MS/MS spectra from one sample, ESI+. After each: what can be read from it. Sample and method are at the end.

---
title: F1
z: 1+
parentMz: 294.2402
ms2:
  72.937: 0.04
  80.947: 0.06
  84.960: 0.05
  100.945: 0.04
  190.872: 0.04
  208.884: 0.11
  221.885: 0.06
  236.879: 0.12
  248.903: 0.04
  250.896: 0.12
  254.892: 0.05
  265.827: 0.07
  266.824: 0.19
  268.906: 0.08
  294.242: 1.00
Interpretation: Composition C16H33NNaO2+; not identified further. This ion alone may not settle the call. RT = 918 s Energy setting: 32.

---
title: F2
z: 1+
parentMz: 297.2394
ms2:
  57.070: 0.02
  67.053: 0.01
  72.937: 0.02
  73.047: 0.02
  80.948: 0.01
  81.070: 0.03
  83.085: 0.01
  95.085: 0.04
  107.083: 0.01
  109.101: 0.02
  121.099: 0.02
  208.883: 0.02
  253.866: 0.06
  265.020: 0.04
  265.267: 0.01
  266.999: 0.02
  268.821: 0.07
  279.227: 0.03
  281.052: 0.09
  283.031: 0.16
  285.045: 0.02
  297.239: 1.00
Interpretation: Likely siloxane background ion. This scan alone may not settle the call. (p = 0.93). RT = 919 s Energy setting: 32.

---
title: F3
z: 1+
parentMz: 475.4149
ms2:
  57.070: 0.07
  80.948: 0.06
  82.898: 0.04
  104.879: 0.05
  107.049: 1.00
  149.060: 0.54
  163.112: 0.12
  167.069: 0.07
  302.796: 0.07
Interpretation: Likely octadecyl 3-(3-tert-butyl-4-hydroxyphenyl)propanoate, CCCCCCCCCCCCCCCCCCOC(=O)CCc1ccc(O)c(C(C)(C)C)c1 or a close isomer (C31H54O3, [M+H]+). (p = 0.70). RT = 917 s Energy setting: 32.
Chance of each structure for C31H54O3 [M+H]+: octadecyl 3-(3-tert-butyl-4-hydroxyphenyl)propanoate, CCCCCCCCCCCCCCCCCCOC(=O)CCc1ccc(O)c(C(C)(C)C)c1: 0.70; tetradecyl 3-(3,5-ditert-butyl-4-hydroxyphenyl)propanoate, CCCCCCCCCCCCCCOC(=O)CCc1cc(C(C)(C)C)c(O)c(C(C)(C)C)c1: 0.04; none of these: 0.26
Assigned peaks: m/z 57.070 C4H9+; m/z 107.049 C7H7O+; m/z 149.060 C9H9O2+; m/z 163.112 C11H15O+

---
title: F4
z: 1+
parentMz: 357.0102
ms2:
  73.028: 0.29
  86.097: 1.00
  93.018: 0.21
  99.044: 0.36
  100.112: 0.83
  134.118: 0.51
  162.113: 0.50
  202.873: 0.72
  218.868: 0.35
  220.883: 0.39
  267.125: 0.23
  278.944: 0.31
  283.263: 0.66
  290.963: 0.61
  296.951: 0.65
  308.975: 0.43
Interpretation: Likely inorganic or metal-containing ion. (p = 0.80). RT = 921 s Energy setting: 32.

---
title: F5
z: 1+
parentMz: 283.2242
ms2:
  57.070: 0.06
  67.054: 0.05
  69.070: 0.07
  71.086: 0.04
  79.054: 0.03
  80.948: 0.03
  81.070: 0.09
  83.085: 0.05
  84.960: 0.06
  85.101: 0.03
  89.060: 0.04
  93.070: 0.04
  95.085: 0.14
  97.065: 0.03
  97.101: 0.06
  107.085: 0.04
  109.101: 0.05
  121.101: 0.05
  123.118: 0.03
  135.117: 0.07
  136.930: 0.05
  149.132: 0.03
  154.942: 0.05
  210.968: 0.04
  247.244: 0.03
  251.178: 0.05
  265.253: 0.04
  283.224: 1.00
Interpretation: Small ions: 89.060 C4H9O2+, 85.101 C6H13+, 83.085 C6H11+, 81.070 C6H9+, 79.054 C6H7+, 71.086 C5H11+, 69.070 C5H9+, 67.054 C5H7+, 57.070 C4H9+. The spectrum may be mixed. RT = 919 s Energy setting: 32.

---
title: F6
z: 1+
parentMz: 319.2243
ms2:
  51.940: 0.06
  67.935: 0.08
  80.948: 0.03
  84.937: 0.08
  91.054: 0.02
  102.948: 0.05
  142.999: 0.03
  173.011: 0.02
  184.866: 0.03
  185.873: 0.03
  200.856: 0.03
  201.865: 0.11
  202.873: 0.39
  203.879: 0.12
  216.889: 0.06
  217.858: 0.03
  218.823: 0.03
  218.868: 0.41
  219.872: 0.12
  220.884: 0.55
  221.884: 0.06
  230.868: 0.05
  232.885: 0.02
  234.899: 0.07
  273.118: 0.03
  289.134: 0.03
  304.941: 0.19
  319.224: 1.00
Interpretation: Ion formula probably C18H32NaO3+. This ion alone may not settle the call. Some main peaks are unassigned, so the spectrum may be mixed. RT = 919 s Energy setting: 32.

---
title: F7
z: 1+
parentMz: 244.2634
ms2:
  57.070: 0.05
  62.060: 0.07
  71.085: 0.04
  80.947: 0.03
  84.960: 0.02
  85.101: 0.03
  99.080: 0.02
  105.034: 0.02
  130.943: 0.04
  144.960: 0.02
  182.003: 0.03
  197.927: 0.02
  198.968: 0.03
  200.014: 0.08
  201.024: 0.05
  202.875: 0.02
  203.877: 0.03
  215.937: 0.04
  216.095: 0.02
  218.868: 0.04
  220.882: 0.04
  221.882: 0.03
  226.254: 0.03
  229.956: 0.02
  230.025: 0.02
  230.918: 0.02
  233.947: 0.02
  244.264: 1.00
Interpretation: Likely formula C15H33NO ([M+H]+, ion C15H34NO+). RT = 918 s Energy setting: 32.

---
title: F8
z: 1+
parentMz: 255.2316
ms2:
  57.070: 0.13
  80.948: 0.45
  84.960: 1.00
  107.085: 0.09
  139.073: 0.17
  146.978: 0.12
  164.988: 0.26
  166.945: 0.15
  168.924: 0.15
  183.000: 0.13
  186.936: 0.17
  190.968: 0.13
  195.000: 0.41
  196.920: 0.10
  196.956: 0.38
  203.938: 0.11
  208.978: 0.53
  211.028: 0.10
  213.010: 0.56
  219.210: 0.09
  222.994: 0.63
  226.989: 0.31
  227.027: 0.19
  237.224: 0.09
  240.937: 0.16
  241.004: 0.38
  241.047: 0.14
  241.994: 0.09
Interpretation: Small ions: 57.070 C4H9+. The spectrum may be mixed. RT = 917 s Energy setting: 32.

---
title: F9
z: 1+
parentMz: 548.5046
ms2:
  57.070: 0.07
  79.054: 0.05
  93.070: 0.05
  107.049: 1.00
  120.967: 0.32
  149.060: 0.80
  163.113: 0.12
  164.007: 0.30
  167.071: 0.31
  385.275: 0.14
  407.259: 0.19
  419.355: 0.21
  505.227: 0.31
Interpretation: Likely Irganox 1076, CCCCCCCCCCCCCCCCCCOC(=O)CCc1cc(C(C)(C)C)c(O)c(C(C)(C)C)c1 or a close isomer (C35H62O3, [M+NH4]+). This scan alone may not settle the call. (p = 0.78). RT = 919 s Energy setting: 32.
Chance of each structure for C35H62O3 [M+NH4]+: Irganox 1076, CCCCCCCCCCCCCCCCCCOC(=O)CCc1cc(C(C)(C)C)c(O)c(C(C)(C)C)c1: 0.78; none of these: 0.22
Assigned peaks: m/z 57.070 C4H9+; m/z 79.054 C6H7+; m/z 93.070 C7H9+; m/z 107.049 C7H7O+; m/z 149.060 C9H9O2+; m/z 167.071 C9H11O3+

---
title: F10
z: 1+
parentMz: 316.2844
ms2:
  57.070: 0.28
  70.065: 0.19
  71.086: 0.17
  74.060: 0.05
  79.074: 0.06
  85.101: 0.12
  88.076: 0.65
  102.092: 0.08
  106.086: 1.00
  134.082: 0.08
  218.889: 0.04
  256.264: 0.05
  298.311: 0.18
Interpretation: Likely formula C18H37NO3 ([M+H]+, ion C18H38NO3+). (p = 0.70) The spectrum may be mixed. RT = 921 s Energy setting: 32.
Chance of each structure for C18H37NO3 [M+H]+: N,N-bis(2-hydroxyethyl)tetradecanamide, CCCCCCCCCCCCCC(=O)N(CCO)CCO: 0.25; none of these: 0.75
Assigned peaks: m/z 57.070 C4H9+; m/z 70.065 C4H8N+; m/z 71.086 C5H11+; m/z 74.060 C3H8NO+; m/z 85.101 C6H13+; m/z 88.076 C4H10NO+; m/z 102.092 C5H12NO+; m/z 106.086 C4H12NO2+; m/z 134.082 C5H12NO3+; m/z 256.264 C16H34NO+ (loss of C2H4O2)

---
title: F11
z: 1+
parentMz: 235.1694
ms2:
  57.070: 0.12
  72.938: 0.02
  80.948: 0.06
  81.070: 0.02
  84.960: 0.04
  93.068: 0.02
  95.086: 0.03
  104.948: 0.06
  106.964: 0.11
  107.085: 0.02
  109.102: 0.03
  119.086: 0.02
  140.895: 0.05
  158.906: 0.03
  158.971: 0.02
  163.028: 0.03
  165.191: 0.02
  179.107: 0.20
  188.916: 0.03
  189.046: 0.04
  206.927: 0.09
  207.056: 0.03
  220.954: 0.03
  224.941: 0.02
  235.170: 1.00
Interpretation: Composition C15H23O2+; not identified further. The spectrum may be mixed. RT = 921 s Energy setting: 32.

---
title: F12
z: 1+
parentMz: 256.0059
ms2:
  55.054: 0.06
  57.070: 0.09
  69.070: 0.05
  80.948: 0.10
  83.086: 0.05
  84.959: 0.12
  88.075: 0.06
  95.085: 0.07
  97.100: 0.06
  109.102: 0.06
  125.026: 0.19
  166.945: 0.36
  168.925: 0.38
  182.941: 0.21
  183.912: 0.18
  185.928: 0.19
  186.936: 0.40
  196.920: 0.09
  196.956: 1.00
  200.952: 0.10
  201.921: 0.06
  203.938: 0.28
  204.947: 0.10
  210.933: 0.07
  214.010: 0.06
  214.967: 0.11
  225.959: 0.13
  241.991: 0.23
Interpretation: Likely inorganic or metal-containing ion. (p = 0.80). RT = 920 s Energy setting: 32.

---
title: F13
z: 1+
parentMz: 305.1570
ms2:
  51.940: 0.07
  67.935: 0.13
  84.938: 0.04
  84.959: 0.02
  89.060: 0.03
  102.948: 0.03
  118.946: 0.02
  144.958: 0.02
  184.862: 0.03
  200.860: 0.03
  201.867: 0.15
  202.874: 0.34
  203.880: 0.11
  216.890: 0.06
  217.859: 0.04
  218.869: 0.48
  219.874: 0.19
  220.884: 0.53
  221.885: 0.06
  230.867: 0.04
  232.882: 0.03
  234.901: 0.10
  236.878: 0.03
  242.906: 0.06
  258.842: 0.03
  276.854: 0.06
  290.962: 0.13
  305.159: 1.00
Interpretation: Ion formula probably C18H25O2S+. This scan alone may not settle the call. Some main peaks are unassigned, so the spectrum may be mixed. The spectrum may be mixed. RT = 921 s Energy setting: 32.

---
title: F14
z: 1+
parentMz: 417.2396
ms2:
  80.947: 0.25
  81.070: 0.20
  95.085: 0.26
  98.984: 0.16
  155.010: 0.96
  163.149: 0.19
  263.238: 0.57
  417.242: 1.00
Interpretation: Candidate ion formulas, none certain: C21H38O6P+, score 0.70. Top candidate: [M+H]+ of C21H37O6P. Assuming C21H38O6P+: peaks explained: 263.238 C18H31O+, 163.149 C12H19+, 155.010 C3H8O5P+, 98.984 H4O4P+, 95.085 C7H11+, 81.070 C6H9+. RT = 919 s Energy setting: 32.

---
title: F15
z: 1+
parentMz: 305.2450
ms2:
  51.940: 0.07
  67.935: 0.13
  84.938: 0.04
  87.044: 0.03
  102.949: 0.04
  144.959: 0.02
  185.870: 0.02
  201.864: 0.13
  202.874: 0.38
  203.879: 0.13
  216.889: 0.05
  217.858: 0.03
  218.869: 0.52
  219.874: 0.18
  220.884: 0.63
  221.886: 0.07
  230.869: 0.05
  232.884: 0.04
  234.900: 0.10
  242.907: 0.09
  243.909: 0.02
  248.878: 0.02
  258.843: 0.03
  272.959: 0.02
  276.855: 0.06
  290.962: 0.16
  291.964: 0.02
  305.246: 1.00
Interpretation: Composition C18H34NaO2+; not identified further. This ion alone may not settle the call. Some main peaks are unassigned, so the spectrum may be mixed. The spectrum may be mixed. RT = 923 s Energy setting: 32.

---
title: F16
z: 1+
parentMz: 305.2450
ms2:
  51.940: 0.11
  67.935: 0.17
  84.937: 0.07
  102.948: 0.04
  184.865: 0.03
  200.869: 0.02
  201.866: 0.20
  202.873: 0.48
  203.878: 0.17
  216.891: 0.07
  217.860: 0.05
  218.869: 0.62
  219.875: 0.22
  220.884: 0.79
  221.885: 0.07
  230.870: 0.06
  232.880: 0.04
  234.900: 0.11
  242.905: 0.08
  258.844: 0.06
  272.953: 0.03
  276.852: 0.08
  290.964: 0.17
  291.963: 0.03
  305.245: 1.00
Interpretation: Composition C18H34NaO2+; not identified further. This ion alone may not settle the call. Some main peaks are unassigned, so the spectrum may be mixed. The spectrum may be mixed. RT = 918 s Energy setting: 32.

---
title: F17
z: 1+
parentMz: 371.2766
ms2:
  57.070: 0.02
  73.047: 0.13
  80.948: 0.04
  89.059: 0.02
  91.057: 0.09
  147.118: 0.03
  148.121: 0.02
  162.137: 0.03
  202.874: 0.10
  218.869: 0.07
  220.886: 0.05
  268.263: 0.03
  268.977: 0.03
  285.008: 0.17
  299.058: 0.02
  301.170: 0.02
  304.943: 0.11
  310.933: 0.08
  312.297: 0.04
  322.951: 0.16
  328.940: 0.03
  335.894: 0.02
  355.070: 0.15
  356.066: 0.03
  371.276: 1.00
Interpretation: Small ions: 89.059 C4H9O2+, 57.070 C4H9+. The spectrum may be mixed. RT = 919 s Energy setting: 32.

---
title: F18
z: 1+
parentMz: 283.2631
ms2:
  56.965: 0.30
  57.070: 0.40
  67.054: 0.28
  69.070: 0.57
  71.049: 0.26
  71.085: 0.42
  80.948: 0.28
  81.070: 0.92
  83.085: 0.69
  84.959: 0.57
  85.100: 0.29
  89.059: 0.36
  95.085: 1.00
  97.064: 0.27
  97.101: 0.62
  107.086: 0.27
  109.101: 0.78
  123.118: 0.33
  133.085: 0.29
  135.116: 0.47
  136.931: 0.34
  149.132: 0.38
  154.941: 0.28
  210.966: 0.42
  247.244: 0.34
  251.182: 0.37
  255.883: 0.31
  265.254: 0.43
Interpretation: Precursor loses H2O to 265.254. Small ions: 109.101 C8H13+, 97.101 C7H13+, 95.085 C7H11+, 89.059 C4H9O2+, 83.085 C6H11+, 81.070 C6H9+, 71.085 C5H11+, 71.049 C4H7O+, 69.070 C5H9+, 67.054 C5H7+, 57.070 C4H9+. The spectrum may be mixed. RT = 921 s Energy setting: 32.

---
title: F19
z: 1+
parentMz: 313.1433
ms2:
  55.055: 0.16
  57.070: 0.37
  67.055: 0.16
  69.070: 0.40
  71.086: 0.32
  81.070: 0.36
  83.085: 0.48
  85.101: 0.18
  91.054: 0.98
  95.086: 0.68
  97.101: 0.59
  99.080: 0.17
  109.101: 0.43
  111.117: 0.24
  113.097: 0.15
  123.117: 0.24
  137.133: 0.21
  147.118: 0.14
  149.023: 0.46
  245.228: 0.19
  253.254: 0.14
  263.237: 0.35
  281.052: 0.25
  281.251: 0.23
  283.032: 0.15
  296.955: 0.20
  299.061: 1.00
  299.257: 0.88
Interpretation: Small ions: 123.117 C9H15+, 113.097 C7H13O+, 111.117 C8H15+, 109.101 C8H13+, 99.080 C6H11O+, 97.101 C7H13+, 95.086 C7H11+, 91.054 C7H7+, 85.101 C6H13+, 83.085 C6H11+, 81.070 C6H9+, 71.086 C5H11+, 69.070 C5H9+, 67.055 C5H7+, 57.070 C4H9+. The spectrum may be mixed. RT = 922 s Energy setting: 32.

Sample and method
MS platform: Thermo Q Exactive HF-X Orbitrap
Study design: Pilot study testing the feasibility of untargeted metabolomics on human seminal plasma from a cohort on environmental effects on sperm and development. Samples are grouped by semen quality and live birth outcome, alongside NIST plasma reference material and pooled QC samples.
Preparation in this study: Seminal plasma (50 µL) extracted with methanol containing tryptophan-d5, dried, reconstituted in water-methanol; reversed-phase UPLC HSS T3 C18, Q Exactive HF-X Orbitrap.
Run type: pooled QC
Run details: chromatography: Reversed phase; Acquity UPLC HSS T3 C18 (100 x 2.1mm, 1.8um); material: Seminal plasma
Title: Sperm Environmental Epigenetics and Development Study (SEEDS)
